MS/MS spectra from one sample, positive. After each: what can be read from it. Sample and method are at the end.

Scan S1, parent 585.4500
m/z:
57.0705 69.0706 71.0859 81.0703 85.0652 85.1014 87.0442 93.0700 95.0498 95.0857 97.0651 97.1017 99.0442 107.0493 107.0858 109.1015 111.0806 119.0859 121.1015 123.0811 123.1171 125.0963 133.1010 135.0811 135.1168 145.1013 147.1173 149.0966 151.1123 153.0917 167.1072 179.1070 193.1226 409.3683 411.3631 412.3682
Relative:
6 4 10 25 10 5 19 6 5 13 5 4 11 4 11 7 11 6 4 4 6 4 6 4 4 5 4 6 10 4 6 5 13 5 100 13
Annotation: Tentative formulas, best first: C37H61O5+, score 0.73. Under C37H61O5+: fragments: 411.3631 C29H47O+, 409.3683 C26H49O3+, 193.1226 C12H17O2+, 179.1070 C11H15O2+, 167.1072 C10H15O2+, 153.0917 C9H13O2+, 151.1123 C10H15O+, 149.0966 C10H13O+, 147.1173 C11H15+, 145.1013 C11H13+, 135.1168 C10H15+, 123.1171 C9H15+, 119.0859 C9H11+, 111.0806 C7H11O+, 109.1015 C8H13+, 107.0858 C8H11+, 99.0442 C5H7O2+, 97.0651 C6H9O+, 95.0857 C7H11+, 95.0498 C6H7O+, 93.0700 C7H9+, 87.0442 C4H7O2+, 85.1014 C6H13+, 85.0652 C5H9O+, 81.0703 C6H9+, 71.0859 C5H11+, 57.0705 C4H9+. tR 394 s.

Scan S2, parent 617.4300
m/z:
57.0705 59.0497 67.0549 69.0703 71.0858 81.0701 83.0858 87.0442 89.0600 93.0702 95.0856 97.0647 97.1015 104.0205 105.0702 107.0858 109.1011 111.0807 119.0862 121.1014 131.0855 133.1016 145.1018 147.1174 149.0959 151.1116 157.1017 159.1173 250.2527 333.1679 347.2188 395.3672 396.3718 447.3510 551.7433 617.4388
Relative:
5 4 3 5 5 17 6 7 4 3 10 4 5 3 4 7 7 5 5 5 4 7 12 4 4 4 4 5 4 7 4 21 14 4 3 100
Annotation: Small ions: 159.1173 C12H15+, 157.1017 C12H13+, 147.1174 C11H15+, 145.1018 C11H13+, 131.0855 C10H11+, 119.0862 C9H11+, 111.0807 C7H11O+, 109.1011 C8H13+, 107.0858 C8H11+, 105.0702 C8H9+, 97.1015 C7H13+, 95.0856 C7H11+, 93.0702 C7H9+, 89.0600 C4H9O2+, 87.0442 C4H7O2+, 83.0858 C6H11+, 81.0701 C6H9+, 71.0858 C5H11+, 69.0703 C5H9+, 67.0549 C5H7+, 59.0497 C3H7O+, 57.0705 C4H9+. Often a marker: 89.0600 (polyethylene glycol unit); isomers are possible. tR 389 s.

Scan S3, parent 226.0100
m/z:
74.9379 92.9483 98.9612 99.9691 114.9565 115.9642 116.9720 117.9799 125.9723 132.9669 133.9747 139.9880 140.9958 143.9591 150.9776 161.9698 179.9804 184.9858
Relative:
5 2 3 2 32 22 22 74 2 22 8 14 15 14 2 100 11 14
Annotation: Reads as inorganic or metal-containing ion. tR 390 s.

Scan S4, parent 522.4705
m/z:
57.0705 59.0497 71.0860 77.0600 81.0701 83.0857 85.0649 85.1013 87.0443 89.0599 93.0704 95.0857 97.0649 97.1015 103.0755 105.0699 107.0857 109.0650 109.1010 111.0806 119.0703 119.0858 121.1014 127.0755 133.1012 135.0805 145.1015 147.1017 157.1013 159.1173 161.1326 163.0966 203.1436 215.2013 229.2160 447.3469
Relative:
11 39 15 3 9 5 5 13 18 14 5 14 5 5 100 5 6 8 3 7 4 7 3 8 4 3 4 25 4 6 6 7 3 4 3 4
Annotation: Small ions: 161.1326 C12H17+, 159.1173 C12H15+, 119.0858 C9H11+, 111.0806 C7H11O+, 109.0650 C7H9O+, 107.0857 C8H11+, 103.0755 C5H11O2+, 95.0857 C7H11+, 89.0599 C4H9O2+, 87.0443 C4H7O2+, 85.1013 C6H13+, 83.0857 C6H11+, 81.0701 C6H9+, 71.0860 C5H11+, 59.0497 C3H7O+, 57.0705 C4H9+. tR 394 s.

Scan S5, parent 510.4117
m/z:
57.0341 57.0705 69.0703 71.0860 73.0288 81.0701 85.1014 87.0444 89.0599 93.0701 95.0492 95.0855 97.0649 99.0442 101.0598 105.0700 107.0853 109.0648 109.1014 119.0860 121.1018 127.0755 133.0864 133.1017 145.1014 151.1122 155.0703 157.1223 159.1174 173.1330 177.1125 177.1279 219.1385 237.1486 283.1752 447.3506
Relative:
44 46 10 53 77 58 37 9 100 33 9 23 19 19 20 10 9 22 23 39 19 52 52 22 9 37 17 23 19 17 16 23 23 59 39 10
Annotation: Small ions: 173.1330 C13H17+, 159.1174 C12H15+, 151.1122 C10H15O+, 145.1014 C11H13+, 127.0755 C7H11O2+, 119.0860 C9H11+, 109.1014 C8H13+, 107.0853 C8H11+, 105.0700 C8H9+, 101.0598 C5H9O2+, 99.0442 C5H7O2+, 95.0855 C7H11+, 93.0701 C7H9+, 89.0599 C4H9O2+, 87.0444 C4H7O2+, 85.1014 C6H13+, 81.0701 C6H9+, 73.0288 C3H5O2+, 71.0860 C5H11+, 69.0703 C5H9+, 57.0705 C4H9+, 57.0341 C3H5O+. Often a marker: 89.0599 (polyethylene glycol unit); isomers are possible. tR 388 s.

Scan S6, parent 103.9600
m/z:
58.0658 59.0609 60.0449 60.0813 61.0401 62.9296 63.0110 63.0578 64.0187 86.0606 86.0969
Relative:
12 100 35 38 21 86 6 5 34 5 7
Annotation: No confident match or formula. tR 395 s.

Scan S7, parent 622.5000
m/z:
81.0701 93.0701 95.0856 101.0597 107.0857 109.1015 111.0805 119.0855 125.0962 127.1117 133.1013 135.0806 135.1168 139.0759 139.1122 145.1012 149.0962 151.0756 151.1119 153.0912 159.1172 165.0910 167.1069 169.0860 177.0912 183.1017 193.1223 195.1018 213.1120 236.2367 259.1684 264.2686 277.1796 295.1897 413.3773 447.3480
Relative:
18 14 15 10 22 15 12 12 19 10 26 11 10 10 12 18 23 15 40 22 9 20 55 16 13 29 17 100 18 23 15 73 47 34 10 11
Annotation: Small ions: 159.1172 C12H15+, 151.1119 C10H15O+, 145.1012 C11H13+, 139.1122 C9H15O+, 135.1168 C10H15+, 119.0855 C9H11+, 109.1015 C8H13+, 107.0857 C8H11+, 95.0856 C7H11+, 93.0701 C7H9+, 81.0701 C6H9+. tR 392 s.

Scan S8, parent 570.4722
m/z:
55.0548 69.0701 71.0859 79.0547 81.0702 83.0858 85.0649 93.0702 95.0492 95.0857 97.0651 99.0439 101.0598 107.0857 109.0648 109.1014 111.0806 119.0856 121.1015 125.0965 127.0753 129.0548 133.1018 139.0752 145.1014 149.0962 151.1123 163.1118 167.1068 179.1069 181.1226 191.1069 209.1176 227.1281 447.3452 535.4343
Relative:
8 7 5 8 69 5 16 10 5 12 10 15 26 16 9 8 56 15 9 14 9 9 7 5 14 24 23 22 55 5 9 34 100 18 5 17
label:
[C4H7+] [C5H9+] [C5H11+] [C6H7+] [C6H9+] [C6H11+] [C5H9O+] [C7H9+] [C6H7O+] [C7H11+] [C6H9O+] [C5H7O2+] [C5H9O2+] [C8H11+] [C7H9O+] [C8H13+] [C7H11O+] [C9H11+] - - [C7H11O2+] [C6H9O3+] - [C8H11O2+] [C11H13+] [C10H13O+] [C10H15O+] [C11H15O+] [C10H15O2+] [C11H15O2+] [C11H17O2+] [C12H15O2+] [C12H17O3+] [C12H19O4+] - [C33H59O5+ (H2O + NH3 lost)]
Annotation: Likely formula C33H60O6 ([M+NH4]+, ion C33H64NO6+). Another ion of the same compound would help confirm this. tR 393 s.

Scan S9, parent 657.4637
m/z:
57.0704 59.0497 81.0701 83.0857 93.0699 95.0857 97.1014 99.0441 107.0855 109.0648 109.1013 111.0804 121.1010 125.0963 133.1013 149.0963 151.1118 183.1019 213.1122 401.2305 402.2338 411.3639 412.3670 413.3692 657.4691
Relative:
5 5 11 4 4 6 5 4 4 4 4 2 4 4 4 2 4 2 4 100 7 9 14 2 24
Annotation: Small ions: 95.0857 C7H11+, 81.0701 C6H9+, 59.0497 C3H7O+. tR 393 s.

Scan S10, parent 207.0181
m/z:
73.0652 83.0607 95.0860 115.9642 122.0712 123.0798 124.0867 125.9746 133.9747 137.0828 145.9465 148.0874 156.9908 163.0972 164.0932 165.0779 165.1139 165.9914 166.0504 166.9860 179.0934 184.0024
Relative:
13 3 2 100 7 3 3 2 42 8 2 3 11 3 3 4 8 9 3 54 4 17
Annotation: Reads as inorganic or metal-containing ion. A better scan would help confirm this. tR 394 s.

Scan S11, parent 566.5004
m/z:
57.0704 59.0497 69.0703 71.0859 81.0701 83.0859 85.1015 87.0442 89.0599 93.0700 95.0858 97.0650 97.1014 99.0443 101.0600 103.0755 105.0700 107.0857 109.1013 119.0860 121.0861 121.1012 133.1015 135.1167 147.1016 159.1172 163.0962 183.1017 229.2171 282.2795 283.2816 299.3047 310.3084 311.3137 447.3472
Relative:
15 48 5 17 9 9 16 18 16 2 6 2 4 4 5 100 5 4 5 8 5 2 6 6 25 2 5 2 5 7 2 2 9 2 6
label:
[C4H9+] [C3H7O+] [C5H9+] [C5H11+] [C6H9+] [C6H11+] [C6H13+] [C4H7O2+] - - [C7H11+] - [C7H13+] [C5H7O2+] [C5H9O2+] [C5H11O2+] [C8H9+] [C8H11+] [C8H13+] [C9H11+] - - - [C10H15+] [C7H15O3+] - [C7H15O4+] - [C14H29O2+] [C18H36NO+] - - - - -
Annotation: Tentative composition C31H68NO7+. tR 391 s.
Possible structures for C31H64O7 [M+NH4]+ (probability): CCCCCCCCCCCCCCCCCCOCCOCCOCCOCCOCCOCCOC: 28%; not listed: 72%

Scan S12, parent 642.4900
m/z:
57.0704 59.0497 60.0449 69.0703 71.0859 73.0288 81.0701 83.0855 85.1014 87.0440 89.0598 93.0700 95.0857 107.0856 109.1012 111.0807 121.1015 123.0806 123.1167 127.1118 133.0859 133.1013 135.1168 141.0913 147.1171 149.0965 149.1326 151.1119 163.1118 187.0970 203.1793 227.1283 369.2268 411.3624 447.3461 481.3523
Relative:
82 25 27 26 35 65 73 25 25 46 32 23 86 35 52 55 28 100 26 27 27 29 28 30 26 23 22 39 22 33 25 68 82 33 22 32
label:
[C4H9+] [C3H7O+] [C2H6NO+] [C5H9+] [C5H11+] [C3H5O2+] [C6H9+] [C6H11+] [C6H13+] [C4H7O2+] - [C7H9+] [C7H11+] [C8H11+] [C8H13+] [C7H11O+] - - [C9H15+] [C8H15O+] - - [C10H15+] [C8H13O2+] [C11H15+] [C10H13O+] [C11H17+] [C10H15O+] [C11H15O+] [C9H15O4+] [C15H23+] [C12H19O4+] [C18H34NaO6+] - - [C26H50NaO6+]
Annotation: Tentative composition C34H69NNaO8+. Another ion of the same compound would help confirm this. tR 393 s.

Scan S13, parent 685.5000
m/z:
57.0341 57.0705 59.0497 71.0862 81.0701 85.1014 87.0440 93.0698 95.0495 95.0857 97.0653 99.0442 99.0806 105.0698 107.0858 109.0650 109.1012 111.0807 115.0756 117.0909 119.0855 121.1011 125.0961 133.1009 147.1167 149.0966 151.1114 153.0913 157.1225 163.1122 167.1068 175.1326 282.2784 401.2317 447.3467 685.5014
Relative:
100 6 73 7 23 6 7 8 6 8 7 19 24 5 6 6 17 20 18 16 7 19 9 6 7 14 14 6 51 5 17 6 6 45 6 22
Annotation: Tentative formulas, best first: C42H69O7+, score 0.21. Small ions: 163.1122 C11H15O+, 157.1225 C9H17O2+, 149.0966 C10H13O+, 147.1167 C11H15+, 119.0855 C9H11+, 115.0756 C6H11O2+, 111.0807 C7H11O+, 109.1012 C8H13+, 109.0650 C7H9O+, 107.0858 C8H11+, 105.0698 C8H9+, 99.0806 C6H11O+, 99.0442 C5H7O2+, 97.0653 C6H9O+, 95.0857 C7H11+, 95.0495 C6H7O+, 93.0698 C7H9+, 87.0440 C4H7O2+, 85.1014 C6H13+, 81.0701 C6H9+, 71.0862 C5H11+, 59.0497 C3H7O+, 57.0705 C4H9+, 57.0341 C3H5O+. tR 390 s.

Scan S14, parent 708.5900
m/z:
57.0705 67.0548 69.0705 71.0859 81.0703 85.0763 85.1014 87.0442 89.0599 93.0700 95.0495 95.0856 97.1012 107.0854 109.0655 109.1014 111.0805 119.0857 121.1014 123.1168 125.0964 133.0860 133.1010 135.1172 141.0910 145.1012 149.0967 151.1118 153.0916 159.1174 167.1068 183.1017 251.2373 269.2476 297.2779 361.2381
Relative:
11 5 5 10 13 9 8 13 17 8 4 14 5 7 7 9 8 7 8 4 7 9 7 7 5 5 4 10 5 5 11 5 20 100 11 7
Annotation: Tentative formulas, best first: C39H83NO7P+, score 0.29; C46H78NO4+, score 0.12. Small ions: 159.1174 C12H15+, 145.1012 C11H13+, 135.1172 C10H15+, 119.0857 C9H11+, 109.1014 C8H13+, 109.0655 C7H9O+, 107.0854 C8H11+, 97.1012 C7H13+, 95.0856 C7H11+, 93.0700 C7H9+, 89.0599 C4H9O2+, 87.0442 C4H7O2+, 85.1014 C6H13+, 85.0763 C4H9N2+, 81.0703 C6H9+, 71.0859 C5H11+, 57.0705 C4H9+. Often a marker: 89.0599 (polyethylene glycol unit); isomers are possible. tR 395 s.

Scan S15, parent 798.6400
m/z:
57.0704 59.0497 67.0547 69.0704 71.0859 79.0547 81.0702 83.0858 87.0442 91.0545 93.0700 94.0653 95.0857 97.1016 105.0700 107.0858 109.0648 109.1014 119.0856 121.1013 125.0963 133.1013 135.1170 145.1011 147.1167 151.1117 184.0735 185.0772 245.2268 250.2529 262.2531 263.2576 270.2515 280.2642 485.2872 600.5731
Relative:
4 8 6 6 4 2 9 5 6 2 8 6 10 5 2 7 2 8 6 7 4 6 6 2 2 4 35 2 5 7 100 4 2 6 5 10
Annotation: Small ions: 135.1170 C10H15+, 119.0856 C9H11+, 109.1014 C8H13+, 107.0858 C8H11+, 97.1016 C7H13+, 95.0857 C7H11+, 94.0653 C6H8N+, 93.0700 C7H9+, 87.0442 C4H7O2+, 81.0702 C6H9+, 69.0704 C5H9+, 67.0547 C5H7+, 59.0497 C3H7O+. tR 390 s.

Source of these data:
Species: Homo sapiens
MS platform: Q Exactive
Clinical group: healthy
Extract: ethanol-water (9:1)
Method: C18 positive ESI, Q Exactive
Material: arm skin
Study: Amerindians UrbanizationGradient
Tags: feces, urine, skin, urban
Accession: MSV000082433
